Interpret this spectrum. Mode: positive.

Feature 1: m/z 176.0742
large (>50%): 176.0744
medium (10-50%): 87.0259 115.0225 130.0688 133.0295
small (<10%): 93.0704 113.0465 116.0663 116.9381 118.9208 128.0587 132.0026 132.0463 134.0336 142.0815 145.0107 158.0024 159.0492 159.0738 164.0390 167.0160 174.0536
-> Tentative composition C7H14NO2S+. The call may need more than this one scan. RT 0.6 min.

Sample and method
Organism: Homo sapiens
Acquired on: impact
Extract: ethanol-water (9:1)
Material: feces
Time: day 18
Method: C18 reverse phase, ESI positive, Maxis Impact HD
Clinical group: healthy
Title: Malawi Legume Study
